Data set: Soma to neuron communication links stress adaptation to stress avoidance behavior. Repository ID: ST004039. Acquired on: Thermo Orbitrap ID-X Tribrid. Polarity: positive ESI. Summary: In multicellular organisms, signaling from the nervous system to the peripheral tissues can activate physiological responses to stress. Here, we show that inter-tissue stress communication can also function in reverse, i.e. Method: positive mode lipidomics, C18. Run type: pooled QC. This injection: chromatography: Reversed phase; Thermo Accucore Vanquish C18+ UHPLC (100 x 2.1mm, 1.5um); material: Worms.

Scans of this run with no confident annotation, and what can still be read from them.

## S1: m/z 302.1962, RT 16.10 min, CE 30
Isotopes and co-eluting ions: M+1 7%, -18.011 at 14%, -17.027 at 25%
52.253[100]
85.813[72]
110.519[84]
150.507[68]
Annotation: Best ion formula, uncertain: C15H28NO5+. A better scan would help confirm this. Much of the strong signal is not assigned to this ion.

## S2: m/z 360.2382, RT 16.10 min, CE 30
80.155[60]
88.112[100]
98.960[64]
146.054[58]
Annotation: Best ion formula, uncertain: C18H34NO6+. A better scan would help confirm this. Much of the strong signal is not assigned to this ion. The spectrum may be mixed.

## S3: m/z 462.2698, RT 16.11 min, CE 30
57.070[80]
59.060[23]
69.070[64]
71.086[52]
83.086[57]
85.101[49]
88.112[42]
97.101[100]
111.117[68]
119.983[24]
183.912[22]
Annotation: Tentative formulas, best first: C22H40NO9+ (82% of fragment height). Under C22H40NO9+: fragment formulas: 111.117 C8H15+, 97.101 C7H13+, 85.101 C6H13+, 83.086 C6H11+, 71.086 C5H11+, 69.070 C5H9+, 57.070 C4H9+. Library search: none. The spectrum may be mixed.

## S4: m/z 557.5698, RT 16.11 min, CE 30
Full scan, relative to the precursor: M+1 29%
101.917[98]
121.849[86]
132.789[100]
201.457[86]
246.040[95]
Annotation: Best ion formula, uncertain: C35H74NO3+. What was isolated is the M+1 isotope of that ion.

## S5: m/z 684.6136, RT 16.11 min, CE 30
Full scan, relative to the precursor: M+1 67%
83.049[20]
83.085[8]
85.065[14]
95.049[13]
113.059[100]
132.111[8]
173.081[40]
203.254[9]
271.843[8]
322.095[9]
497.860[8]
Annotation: Best ion formula, uncertain: C41H82NO6+.
Peak formulas, by exact mass: 83.049: C5H7O+ | 83.085: C6H11+ | 85.065: C5H9O+ | 95.049: C6H7O+ | 113.059: C6H9O2+ | 173.081: C8H13O4+

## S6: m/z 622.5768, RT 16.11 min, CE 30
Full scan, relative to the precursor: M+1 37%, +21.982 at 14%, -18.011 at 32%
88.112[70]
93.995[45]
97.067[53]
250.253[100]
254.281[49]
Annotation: Best ion formula, uncertain: C39H76NO4+.
Peak formulas, by exact mass: 88.112: C5H14N+ | 250.253: C17H32N+

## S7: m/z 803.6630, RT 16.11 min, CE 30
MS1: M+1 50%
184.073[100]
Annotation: Best ion formula, uncertain: C45H92N2O7P+.
Peak formulas, by exact mass: 184.073: C5H15NO4P+

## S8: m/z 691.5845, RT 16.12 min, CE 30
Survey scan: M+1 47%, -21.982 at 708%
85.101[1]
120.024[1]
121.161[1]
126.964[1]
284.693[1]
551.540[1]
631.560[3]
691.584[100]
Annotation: Best ion formula, uncertain: C41H80NaO6+. This ion alone may not settle the call.

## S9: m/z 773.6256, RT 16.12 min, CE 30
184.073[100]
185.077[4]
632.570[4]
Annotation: [M+H]+ of PC O-36:2, C44H86NO7P. What was isolated is the M+1 isotope of that ion. The spectrum may be mixed.

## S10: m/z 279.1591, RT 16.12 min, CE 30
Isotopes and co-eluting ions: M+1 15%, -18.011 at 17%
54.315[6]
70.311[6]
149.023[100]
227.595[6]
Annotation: C16H23O4+; most likely C16H22O4 as [M+H]+. No structure assigned. Likely class: Benzene and substituted derivatives. A better scan would help confirm this.
Peak formulas, by exact mass: 149.023: C8H5O3+ (loss of C8H18O)
Ranked candidates for C16H22O4 [M+H]+: Dibutyl phthalate, CCCCOC(=O)c1ccccc1C(=O)OCCCC, p=29% | Diisobutyl phthalate, CC(C)COC(=O)c1ccccc1C(=O)OCC(C)C, p=12% | Octyl hydrogen phthalate, CCCCCCCCOC(=O)c1ccccc1C(=O)O, p=3% | other, p=56%

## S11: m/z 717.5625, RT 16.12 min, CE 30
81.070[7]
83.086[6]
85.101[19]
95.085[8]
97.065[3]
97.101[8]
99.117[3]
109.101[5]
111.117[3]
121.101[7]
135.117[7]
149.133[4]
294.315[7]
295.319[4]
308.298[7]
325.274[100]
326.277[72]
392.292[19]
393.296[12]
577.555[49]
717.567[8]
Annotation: Ion formula C40H79NO7P+; adduct and structure open. Likely class: Glycerophospholipids. What was isolated is the M+1 isotope of that ion.

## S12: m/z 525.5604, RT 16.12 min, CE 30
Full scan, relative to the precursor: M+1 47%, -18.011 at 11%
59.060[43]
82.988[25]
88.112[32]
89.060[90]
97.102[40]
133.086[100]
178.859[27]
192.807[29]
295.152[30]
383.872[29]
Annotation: By mass alone: 89.060 C4H9O2+, 88.112 C5H14N+, 59.060 C2H7N2+. Possible markers: 89.060 (polyethylene glycol unit). Formula: undetermined. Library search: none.

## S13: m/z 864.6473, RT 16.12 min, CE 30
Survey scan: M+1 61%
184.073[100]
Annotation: C50H91NO8P+; most likely C50H90NO8P as [M+H]+. No structure assigned. Likely class: Glycerophospholipids.
Peak formulas, by exact mass: 184.073: C5H15NO4P+

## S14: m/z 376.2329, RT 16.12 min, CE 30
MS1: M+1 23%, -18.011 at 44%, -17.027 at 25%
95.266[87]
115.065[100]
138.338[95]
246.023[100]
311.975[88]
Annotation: Best ion formula, uncertain: C18H34NO7+. A better scan would help confirm this. Much of the strong signal is not assigned to this ion.

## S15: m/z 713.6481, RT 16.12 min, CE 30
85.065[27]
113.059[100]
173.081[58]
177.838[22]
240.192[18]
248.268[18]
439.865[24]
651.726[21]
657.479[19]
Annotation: Best ion formula, uncertain: C43H86NO6+.
